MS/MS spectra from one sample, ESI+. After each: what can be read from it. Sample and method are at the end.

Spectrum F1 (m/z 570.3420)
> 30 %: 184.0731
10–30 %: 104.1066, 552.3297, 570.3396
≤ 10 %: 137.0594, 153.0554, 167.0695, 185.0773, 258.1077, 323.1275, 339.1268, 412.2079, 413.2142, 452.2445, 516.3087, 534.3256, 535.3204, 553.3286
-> A weak lead: LPC 18:1;O3, C26H52NO10P, [M+H]+. Confidence 0.89. RT 275 s.
Peaks: 570.3396: C26H53NO10P+ precursor; 552.3297: C26H51NO9P+ loss of H2O; 412.2079: C17H35NO8P+; 184.0731: C5H15NO4P+; 167.0695: C9H11O3+; 104.1066: C5H14NO+

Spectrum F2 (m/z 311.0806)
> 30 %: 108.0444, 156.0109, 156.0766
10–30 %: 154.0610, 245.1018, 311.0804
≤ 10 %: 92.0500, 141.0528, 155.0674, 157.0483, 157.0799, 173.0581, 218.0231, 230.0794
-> [M+H]+ of C12H14N4O4S, probably Sulfadimethoxine, COc1cc(NS(=O)(=O)c2ccc(N)cc2)nc(OC)n1. Class: Benzene and substituted derivatives. Confidence 0.79. RT 261 s.
Possible structures for C12H14N4O4S [M+H]+ (probability): Sulfadimethoxine, COc1cc(NS(=O)(=O)c2ccc(N)cc2)nc(OC)n1 (0.79); sulphamoprine, COc1cc(OC)nc(NS(=O)(=O)c2ccc(N)cc2)n1 (0.09); Sulfadoxine, COc1ncnc(NS(=O)(=O)c2ccc(N)cc2)c1OC (0.05); none of these (0.07)
Peaks: 311.0804: C12H15N4O4S+ precursor; 218.0231: C6H8N3O4S+ loss of C6H7N; 156.0766: C6H10N3O2+; 156.0109: C6H6NO2S+; 154.0610: C6H8N3O2+; 108.0444: C6H6NO+; 92.0500: C6H6N+

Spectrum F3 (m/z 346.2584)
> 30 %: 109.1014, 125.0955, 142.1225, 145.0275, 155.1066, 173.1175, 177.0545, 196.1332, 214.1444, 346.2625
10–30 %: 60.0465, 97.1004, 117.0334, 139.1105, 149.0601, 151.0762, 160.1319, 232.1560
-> Likely formula C18H35NO5 ([M+H]+, ion C18H36NO5+). RT 273 s.

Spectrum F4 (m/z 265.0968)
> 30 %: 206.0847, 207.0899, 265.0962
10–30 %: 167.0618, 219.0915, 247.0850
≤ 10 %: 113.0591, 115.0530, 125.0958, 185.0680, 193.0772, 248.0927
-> Best ion formula, uncertain: C16H13N2O2+. This spectrum alone may not be enough to confirm it. Confidence 0.71. RT 239 s.
Possible structures for C16H12N2O2 [M+H]+ (probability): Perlolyrine, OCc1ccc(-c2nccc3c2[nH]c2ccccc23)o1 (0.25); [2-(9H-pyrido[3,4-b]indol-1-yl)furan-3-yl]methanol, OCc1ccoc1-c1nccc2c1[nH]c1ccccc12 (0.17); OCc1ccc(-c2nccc3[nH]c4ccccc4c23)o1 (0.05); none of these (0.53)
Peaks: 265.0962: C16H13N2O2+ precursor; 219.0915: C15H11N2+ loss of CH2O2; 206.0847: C14H10N2+•

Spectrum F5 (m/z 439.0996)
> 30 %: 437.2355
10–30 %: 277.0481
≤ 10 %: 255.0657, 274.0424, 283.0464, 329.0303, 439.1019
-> The ion is C21H20NaO9+. Some main peaks are unassigned, so the spectrum may be mixed. RT 209 s.

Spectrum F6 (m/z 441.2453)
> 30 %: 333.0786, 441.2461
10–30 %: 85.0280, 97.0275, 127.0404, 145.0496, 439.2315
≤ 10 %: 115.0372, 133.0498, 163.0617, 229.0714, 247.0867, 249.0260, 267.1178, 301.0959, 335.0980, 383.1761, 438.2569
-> The ion is C21H38NaO8+. This scan alone may not settle the call. RT 257 s.

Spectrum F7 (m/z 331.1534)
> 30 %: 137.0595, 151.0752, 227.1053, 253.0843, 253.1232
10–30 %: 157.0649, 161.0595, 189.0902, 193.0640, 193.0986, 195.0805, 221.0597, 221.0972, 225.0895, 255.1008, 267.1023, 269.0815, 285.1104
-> Likely formula C19H22O5 ([M+H]+, ion C19H23O5+). RT 227 s.

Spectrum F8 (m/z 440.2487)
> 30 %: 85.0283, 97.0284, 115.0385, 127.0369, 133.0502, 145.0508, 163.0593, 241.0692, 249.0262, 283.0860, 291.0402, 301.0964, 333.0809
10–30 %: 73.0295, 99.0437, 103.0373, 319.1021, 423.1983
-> The ion is C19H38NO10+. Another ion of the same compound would help confirm this. RT 258 s.

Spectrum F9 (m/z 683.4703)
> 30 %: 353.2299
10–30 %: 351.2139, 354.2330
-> Best ion formula, uncertain: C36H68NaO10+. Confidence 0.52. RT 312 s.
Peaks: 353.2299: C18H34NaO5+; 351.2139: C18H32NaO5+

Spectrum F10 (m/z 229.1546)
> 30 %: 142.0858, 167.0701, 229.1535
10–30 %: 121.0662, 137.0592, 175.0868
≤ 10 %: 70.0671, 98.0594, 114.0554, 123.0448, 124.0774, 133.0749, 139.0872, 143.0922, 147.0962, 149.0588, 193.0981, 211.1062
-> [M]+ of C11H21N2O3; best candidate, uncertain: Tmap, CC(C(=O)N1CCCC1C(=O)[O-])[N+](C)(C)C. This scan alone may not settle the call. Confidence 0.63. RT 25 s.
Possible structures for C11H20N2O3 [M]+ (probability): Tmap, CC(C(=O)N1CCCC1C(=O)[O-])[N+](C)(C)C (0.63); none of these (0.37)
Peaks: 229.1535: C11H21N2O3+ precursor; 142.0858: C7H12NO2+ loss of C4H9NO; 139.0872: C7H11N2O+ loss of C4H10O2; 137.0592: C8H9O2+ loss of C3H12N2O; 123.0448: C7H7O2+; 114.0554: C5H8NO2+; 98.0594: C5H8NO+

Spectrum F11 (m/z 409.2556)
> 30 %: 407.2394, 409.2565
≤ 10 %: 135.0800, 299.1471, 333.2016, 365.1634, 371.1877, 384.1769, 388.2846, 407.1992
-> Best ion formula, uncertain: C21H38NaO6+. RT 350 s.

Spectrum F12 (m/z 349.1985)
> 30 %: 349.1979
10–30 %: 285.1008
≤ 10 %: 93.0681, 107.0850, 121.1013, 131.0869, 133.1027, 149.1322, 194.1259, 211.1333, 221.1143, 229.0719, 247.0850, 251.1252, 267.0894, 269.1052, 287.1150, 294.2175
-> Best ion formula, uncertain: C18H30NaO5+. This scan alone may not settle the call. RT 326 s.

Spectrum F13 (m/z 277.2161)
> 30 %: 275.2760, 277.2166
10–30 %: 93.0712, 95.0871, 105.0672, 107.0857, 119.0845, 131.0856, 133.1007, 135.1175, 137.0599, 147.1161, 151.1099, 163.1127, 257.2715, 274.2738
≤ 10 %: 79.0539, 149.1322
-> The ion is C18H29O2+. RT 345 s.

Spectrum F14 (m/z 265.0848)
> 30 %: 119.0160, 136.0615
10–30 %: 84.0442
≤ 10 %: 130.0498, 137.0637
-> The ion is C9H17N2O5S+. RT 22 s.

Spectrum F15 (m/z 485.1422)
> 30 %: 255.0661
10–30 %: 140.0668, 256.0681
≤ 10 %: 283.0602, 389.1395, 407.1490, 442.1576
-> Best ion formula, uncertain: C25H25O10+. This scan alone may not settle the call. RT 277 s.

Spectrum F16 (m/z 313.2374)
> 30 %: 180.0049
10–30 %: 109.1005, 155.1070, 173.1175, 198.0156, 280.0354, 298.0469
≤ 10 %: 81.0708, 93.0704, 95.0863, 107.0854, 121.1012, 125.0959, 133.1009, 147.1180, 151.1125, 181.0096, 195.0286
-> The ion is C18H33O4+. This scan alone may not settle the call. Some main peaks are unassigned, so the spectrum may be mixed. RT 314 s.

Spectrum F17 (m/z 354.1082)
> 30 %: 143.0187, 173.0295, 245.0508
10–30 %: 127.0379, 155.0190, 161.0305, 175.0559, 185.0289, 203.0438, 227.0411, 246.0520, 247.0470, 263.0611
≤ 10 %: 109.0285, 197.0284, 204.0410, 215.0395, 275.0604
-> By mass alone: 109.0285 C6H5O2+. No confident formula. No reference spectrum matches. RT 18 s.

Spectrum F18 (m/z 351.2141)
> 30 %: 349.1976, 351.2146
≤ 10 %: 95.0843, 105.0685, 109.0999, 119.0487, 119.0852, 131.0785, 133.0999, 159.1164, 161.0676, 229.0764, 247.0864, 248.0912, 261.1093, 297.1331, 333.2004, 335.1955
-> Best ion formula, uncertain: C18H32NaO5+. RT 316 s.

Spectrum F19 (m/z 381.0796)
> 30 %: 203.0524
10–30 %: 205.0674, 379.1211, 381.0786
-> Likely formula C15H18O10 ([M+Na]+, ion C15H18NaO10+). This scan alone may not settle the call. Confidence 0.70. RT 15 s.
Peaks: 381.0786: C15H18NaO10+ precursor; 203.0524: C6H12NaO6+

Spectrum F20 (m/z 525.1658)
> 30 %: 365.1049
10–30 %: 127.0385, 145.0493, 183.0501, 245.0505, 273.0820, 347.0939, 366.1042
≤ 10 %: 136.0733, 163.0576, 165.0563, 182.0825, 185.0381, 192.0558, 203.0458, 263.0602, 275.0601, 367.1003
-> By mass alone: 145.0493 C6H9O4+, 127.0385 C6H7O3+. No confident formula. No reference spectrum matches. RT 20 s.

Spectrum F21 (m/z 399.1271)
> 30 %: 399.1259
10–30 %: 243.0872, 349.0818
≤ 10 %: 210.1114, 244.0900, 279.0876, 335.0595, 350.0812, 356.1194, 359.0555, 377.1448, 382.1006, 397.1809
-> [M+Na]+ of C17H20N4O6; best candidate, uncertain: Riboflavin, Cc1cc2nc3c(=O)[nH]c(=O)nc-3n(CC(O)C(O)C(O)CO)c2cc1C. RT 197 s.

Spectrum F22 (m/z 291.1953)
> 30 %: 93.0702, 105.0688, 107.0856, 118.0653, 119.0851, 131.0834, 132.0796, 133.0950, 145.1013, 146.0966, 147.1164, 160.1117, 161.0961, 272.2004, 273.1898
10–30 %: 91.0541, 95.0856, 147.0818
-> Best ion formula, uncertain: C18H27O3+. RT 290 s.

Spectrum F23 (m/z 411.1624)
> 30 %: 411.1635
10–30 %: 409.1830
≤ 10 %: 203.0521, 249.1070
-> Likely formula C18H28O9 ([M+Na]+, ion C18H28NaO9+). RT 190 s.

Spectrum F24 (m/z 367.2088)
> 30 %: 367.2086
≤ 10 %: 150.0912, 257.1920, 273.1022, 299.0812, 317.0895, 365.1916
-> Best ion formula, uncertain: C18H32NaO6+. This scan alone may not settle the call. RT 269 s.

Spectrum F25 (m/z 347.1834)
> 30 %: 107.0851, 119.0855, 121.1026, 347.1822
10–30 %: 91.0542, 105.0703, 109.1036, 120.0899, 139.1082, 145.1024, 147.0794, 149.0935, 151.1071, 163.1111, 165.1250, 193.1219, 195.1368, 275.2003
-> By mass alone: 151.1071 C5H15N2O3+, 119.0855 C9H11+, 107.0851 C8H11+, 105.0703 C8H9+, 91.0542 C7H7+. Often a marker: 91.0542 (benzyl or tropylium); isomers are possible. No confident formula. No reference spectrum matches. RT 304 s.

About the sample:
Source given for the study: food metagenome
Mass spectrometer: maXis
Food category: food_source_complex
Extract: ethanol-water (19:1)
Material: Grain_mixtures_zoo_foods_soy_base
Method: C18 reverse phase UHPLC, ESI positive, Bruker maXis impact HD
Setting: solid material, frozen
Study: GFOP - Food - Beverage - Data set 1
